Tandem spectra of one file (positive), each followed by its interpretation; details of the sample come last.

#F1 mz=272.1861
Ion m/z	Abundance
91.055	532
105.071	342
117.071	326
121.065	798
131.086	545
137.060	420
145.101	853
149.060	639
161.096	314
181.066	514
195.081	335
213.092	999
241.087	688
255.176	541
Likely formula C14H22O4 ([M+NH4]+, ion C14H26NO4+). (p = 0.93). Retention time: 13.3 min.
Peak formulas, by exact mass: 91.055 C7H7+ | 105.071 C8H9+ | 117.071 C9H9+ | 121.065 C8H9O+ | 131.086 C10H11+ | 137.060 C8H9O2+ | 145.101 C11H13+ | 149.060 C9H9O2+ | 161.096 C11H13O+

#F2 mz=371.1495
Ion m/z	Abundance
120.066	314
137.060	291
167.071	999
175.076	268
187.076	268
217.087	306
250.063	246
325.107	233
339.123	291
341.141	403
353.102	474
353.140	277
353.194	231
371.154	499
Precursor loses H2O to 353.140, CH2O to 341.141, CH4O to 339.123. Small ions: 120.066 C4H10NO3+. Retention time: 13.6 min.

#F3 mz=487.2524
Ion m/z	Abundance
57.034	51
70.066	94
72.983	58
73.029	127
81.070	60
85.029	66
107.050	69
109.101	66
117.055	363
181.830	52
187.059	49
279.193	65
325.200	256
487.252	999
Precursor loses C6H10O5 to 325.200. Small ions: 117.055 C5H9O3+, 109.101 C8H13+, 107.050 C7H7O+, 85.029 C4H5O2+, 81.070 C6H9+, 73.029 C3H5O2+, 70.066 C4H8N+, 57.034 C3H5O+. Commonly read as 70.066 (proline immonium), though other structures fit. Retention time: 13.5 min.

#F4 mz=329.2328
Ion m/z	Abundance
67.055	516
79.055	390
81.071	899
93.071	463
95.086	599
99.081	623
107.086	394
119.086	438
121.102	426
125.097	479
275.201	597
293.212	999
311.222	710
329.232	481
A weak lead: FA 18:2;O3, C18H32O5, [M+H]+. (p = 0.55). Retention time: 13.4 min.
Peak formulas, by exact mass: 67.055 C5H7+ | 79.055 C6H7+ | 81.071 C6H9+ | 93.071 C7H9+ | 95.086 C7H11+ | 99.081 C6H11O+ | 107.086 C8H11+ | 119.086 C9H11+ | 121.102 C9H13+ | 125.097 C8H13O+ | 275.201 C18H27O2+ | 293.212 C18H29O3+ | 329.232 C18H33O5+ precursor

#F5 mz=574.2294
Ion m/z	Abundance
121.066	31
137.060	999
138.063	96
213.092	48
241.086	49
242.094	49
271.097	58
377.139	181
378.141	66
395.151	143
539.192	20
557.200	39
Tentative composition C29H36NO11+. (p = 0.51). Retention time: 13.6 min.
Peak formulas, by exact mass: 137.060 C8H9O2+ | 213.092 C14H13O2+ | 271.097 C16H15O4+ | 395.151 C23H23O6+

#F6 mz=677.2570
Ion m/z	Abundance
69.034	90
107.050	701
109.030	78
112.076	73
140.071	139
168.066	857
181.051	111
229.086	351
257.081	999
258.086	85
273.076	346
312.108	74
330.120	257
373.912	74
Small ions: 168.066 C8H10NO3+, 140.071 C7H10NO2+, 112.076 C6H10NO+, 107.050 C7H7O+, 69.034 C4H5O+. Retention time: 13.5 min.

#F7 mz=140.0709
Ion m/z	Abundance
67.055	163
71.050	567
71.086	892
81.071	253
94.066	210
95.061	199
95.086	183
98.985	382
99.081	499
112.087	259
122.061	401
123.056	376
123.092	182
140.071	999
Composition C7H10NO2+; not identified further. Retention time: 13.5 min.

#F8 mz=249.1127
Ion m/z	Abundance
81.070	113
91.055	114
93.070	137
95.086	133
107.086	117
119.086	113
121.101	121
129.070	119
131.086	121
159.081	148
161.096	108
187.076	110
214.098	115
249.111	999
Small ions: 131.086 C10H11+, 121.101 C9H13+, 119.086 C9H11+, 107.086 C8H11+, 95.086 C7H11+, 93.070 C7H9+, 91.055 C7H7+, 81.070 C6H9+. Commonly read as 91.055 (benzyl or tropylium), though other structures fit. Retention time: 13.4 min.

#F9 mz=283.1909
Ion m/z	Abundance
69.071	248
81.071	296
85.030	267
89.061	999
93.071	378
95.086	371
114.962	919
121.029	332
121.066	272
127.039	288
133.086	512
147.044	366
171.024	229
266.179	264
Small ions: 133.086 C6H13O3+, 127.039 C6H7O3+, 121.066 C8H9O+, 95.086 C7H11+, 93.071 C7H9+, 89.061 C4H9O2+, 81.071 C6H9+, 69.071 C5H9+. Commonly read as 133.086 (polyethylene glycol unit), 89.061 (polyethylene glycol unit), though other structures fit. Retention time: 13.3 min.

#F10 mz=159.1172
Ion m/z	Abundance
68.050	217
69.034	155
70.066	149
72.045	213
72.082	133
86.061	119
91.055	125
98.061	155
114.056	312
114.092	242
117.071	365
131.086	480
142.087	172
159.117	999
Precursor loses C2H4 to 131.086, C3H6 to 117.071, C5H8 to 91.055. Small ions: 131.086 C10H11+, 117.071 C9H9+, 91.055 C7H7+. Commonly read as 91.055 (benzyl or tropylium), though other structures fit. Retention time: 13.5 min.

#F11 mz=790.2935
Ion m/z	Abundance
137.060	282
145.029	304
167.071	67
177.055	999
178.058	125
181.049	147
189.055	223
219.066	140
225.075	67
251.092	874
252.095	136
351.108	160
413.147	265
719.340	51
Likely formula C38H44O17 ([M+NH4]+, ion C38H48NO17+). (p = 0.87). Retention time: 13.5 min.
Peak formulas, by exact mass: 137.060 C8H9O2+ | 145.029 C9H5O2+ | 167.071 C9H11O3+ | 177.055 C10H9O3+ | 189.055 C11H9O3+ | 219.066 C12H11O4+ | 251.092 C13H15O5+ | 351.108 C17H19O8+ | 413.147 C19H25O10+

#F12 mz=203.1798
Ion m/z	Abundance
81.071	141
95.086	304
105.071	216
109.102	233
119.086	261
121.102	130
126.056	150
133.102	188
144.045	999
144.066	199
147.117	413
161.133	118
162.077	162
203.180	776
Composition C15H23+; not identified further. (p = 1.00). Retention time: 13.3 min.
Peak formulas, by exact mass: 81.071 C6H9+ | 95.086 C7H11+ | 105.071 C8H9+ | 109.102 C8H13+ | 119.086 C9H11+ | 121.102 C9H13+ | 133.102 C10H13+ | 147.117 C11H15+ | 161.133 C12H17+ | 203.180 C15H23+ precursor

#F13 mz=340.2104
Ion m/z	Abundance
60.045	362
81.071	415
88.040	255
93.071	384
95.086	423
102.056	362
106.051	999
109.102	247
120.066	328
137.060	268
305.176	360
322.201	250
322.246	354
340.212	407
Precursor loses H2O to 322.201. Small ions: 120.066 C4H10NO3+, 109.102 C8H13+, 106.051 C3H8NO3+, 102.056 C4H8NO2+, 95.086 C7H11+, 93.071 C7H9+, 88.040 C3H6NO2+, 81.071 C6H9+. Retention time: 13.4 min.

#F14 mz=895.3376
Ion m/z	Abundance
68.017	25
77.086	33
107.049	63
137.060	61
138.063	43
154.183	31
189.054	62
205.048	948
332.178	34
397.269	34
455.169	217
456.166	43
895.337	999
Tentative composition C44H56NaO18+. (p = 0.51). Retention time: 13.5 min.
Peak formulas, by exact mass: 107.049 C7H7O+ | 137.060 C8H9O2+ | 189.054 C9H10NaO3+ | 205.048 C9H10NaO4+ | 455.169 C23H28NaO8+ | 895.337 C44H56NaO18+ precursor

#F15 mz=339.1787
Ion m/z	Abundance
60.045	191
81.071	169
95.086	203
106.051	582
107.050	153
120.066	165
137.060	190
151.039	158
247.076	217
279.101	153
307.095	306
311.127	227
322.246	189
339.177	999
Small ions: 120.066 C4H10NO3+, 107.050 C7H7O+, 106.051 C3H8NO3+, 95.086 C7H11+, 81.071 C6H9+, 60.045 C2H6NO+. Retention time: 13.4 min.

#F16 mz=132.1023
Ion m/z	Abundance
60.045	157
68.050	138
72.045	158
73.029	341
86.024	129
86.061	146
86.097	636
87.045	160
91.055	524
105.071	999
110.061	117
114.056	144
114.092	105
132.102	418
Likely formula C6H13NO2 ([M+H]+, ion C6H14NO2+). Retention time: 13.6 min.

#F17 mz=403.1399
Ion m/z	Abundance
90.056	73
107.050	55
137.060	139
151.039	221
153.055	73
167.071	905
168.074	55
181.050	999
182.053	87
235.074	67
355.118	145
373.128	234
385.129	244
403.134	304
Likely formula C21H22O8 ([M+H]+, ion C21H23O8+). (p = 0.84). Retention time: 13.5 min.
Peak formulas, by exact mass: 107.050 C7H7O+ | 137.060 C8H9O2+ | 151.039 C8H7O3+ | 153.055 C8H9O3+ | 167.071 C9H11O3+ | 181.050 C9H9O4+

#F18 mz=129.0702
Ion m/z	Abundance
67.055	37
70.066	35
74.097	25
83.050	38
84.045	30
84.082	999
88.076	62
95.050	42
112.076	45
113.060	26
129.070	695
No confident match or formula. Retention time: 13.3 min.

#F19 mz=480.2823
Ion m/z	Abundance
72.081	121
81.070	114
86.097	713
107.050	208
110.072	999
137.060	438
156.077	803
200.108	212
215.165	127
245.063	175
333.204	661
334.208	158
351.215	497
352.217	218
Small ions: 110.072 C5H8N3+, 107.050 C7H7O+, 86.097 C5H12N+, 81.070 C6H9+, 72.081 C4H10N+. Commonly read as 110.072 (histidine immonium), 86.097 (leucine or isoleucine immonium), though other structures fit. Retention time: 13.5 min.

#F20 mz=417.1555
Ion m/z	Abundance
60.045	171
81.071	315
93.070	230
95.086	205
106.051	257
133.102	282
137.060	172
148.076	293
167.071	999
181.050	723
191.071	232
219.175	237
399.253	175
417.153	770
Small ions: 133.102 C10H13+, 106.051 C3H8NO3+, 95.086 C7H11+, 93.070 C7H9+, 81.071 C6H9+, 60.045 C2H6NO+. Retention time: 13.5 min.

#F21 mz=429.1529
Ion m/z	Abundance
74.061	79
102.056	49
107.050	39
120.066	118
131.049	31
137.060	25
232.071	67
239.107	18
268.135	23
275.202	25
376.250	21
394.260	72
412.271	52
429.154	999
Small ions: 131.049 C9H7O+, 120.066 C4H10NO3+, 107.050 C7H7O+, 102.056 C4H8NO2+, 74.061 C3H8NO+. Retention time: 13.6 min.

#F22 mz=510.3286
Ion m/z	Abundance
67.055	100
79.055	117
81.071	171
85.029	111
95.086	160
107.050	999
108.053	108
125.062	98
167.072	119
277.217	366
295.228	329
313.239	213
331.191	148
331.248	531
Tentative composition C24H48NO10+. (p = 0.65). Retention time: 13.5 min.
Peak formulas, by exact mass: 67.055 C5H7+ | 79.055 C6H7+ | 81.071 C6H9+ | 85.029 C4H5O2+ | 95.086 C7H11+ | 107.050 C7H7O+ | 167.072 C9H11O3+ | 313.239 C18H33O4+

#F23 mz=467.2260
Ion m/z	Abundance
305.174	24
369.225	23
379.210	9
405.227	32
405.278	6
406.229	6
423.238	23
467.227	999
Likely formula C22H36O9 ([M+Na]+, ion C22H36NaO9+). (p = 0.89). Retention time: 13.6 min.
Peak formulas, by exact mass: 305.174 C16H26NaO4+ | 405.227 C21H34NaO6+ | 423.238 C21H36NaO7+ | 467.227 C22H36NaO9+ precursor

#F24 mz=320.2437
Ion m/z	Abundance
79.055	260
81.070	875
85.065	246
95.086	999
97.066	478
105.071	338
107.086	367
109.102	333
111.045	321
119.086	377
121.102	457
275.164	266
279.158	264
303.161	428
Tentative composition C16H34NO5+. (p = 0.82). Retention time: 13.6 min.
Peak formulas, by exact mass: 79.055 C6H7+ | 81.070 C6H9+ | 85.065 C5H9O+ | 95.086 C7H11+ | 97.066 C6H9O+ | 105.071 C8H9+ | 107.086 C8H11+ | 109.102 C8H13+ | 111.045 C6H7O2+ | 119.086 C9H11+ | 121.102 C9H13+

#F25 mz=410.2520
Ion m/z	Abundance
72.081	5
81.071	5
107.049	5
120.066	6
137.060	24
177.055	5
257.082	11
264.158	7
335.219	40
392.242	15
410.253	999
Likely formula C20H37NO6 ([M+Na]+, ion C20H37NNaO6+). (p = 0.95). Retention time: 13.3 min.
Peak formulas, by exact mass: 72.081 C4H10N+ | 81.071 C6H9+ | 107.049 C7H7O+ | 120.066 C4H10NO3+ | 137.060 C8H9O2+ | 177.055 C10H9O3+ | 264.158 C13H23NNaO3+ | 392.242 C20H35NNaO5+ | 410.253 C20H37NNaO6+ precursor

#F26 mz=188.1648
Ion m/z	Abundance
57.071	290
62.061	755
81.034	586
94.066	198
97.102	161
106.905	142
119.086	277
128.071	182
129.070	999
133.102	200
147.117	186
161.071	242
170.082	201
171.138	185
Likely formula C10H21NO2 ([M+H]+, ion C10H22NO2+). Retention time: 13.5 min.

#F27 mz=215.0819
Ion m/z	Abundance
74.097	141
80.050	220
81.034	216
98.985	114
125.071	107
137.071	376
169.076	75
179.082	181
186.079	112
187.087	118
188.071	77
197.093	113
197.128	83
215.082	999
Composition C12H11N2O2+; not identified further. Retention time: 13.3 min.

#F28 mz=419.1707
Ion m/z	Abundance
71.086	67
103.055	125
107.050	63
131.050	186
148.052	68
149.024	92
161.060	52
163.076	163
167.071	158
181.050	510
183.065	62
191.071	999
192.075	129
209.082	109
Likely formula C22H26O8 ([M+H]+, ion C22H27O8+). (p = 0.77). Retention time: 13.3 min.
Peak formulas, by exact mass: 71.086 C5H11+ | 103.055 C8H7+ | 107.050 C7H7O+ | 131.050 C9H7O+ | 149.024 C8H5O3+ | 161.060 C10H9O2+ | 163.076 C10H11O2+ | 167.071 C9H11O3+ | 181.050 C9H9O4+ | 183.065 C9H11O4+ | 191.071 C11H11O3+ | 209.082 C11H13O4+

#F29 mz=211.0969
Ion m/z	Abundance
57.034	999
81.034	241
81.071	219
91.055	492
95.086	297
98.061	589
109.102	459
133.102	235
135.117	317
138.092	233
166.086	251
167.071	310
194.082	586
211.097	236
Likely formula C11H14O4 ([M+H]+, ion C11H15O4+). (p = 0.75). Retention time: 13.6 min.
Peak formulas, by exact mass: 57.034 C3H5O+ | 81.034 C5H5O+ | 81.071 C6H9+ | 91.055 C7H7+ | 95.086 C7H11+ | 109.102 C8H13+ | 133.102 C10H13+ | 167.071 C9H11O3+ | 211.097 C11H15O4+ precursor

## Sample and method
Sample origin: Cyrtopodium glutiniferum
MS platform: Q Exactive Plus
Preparation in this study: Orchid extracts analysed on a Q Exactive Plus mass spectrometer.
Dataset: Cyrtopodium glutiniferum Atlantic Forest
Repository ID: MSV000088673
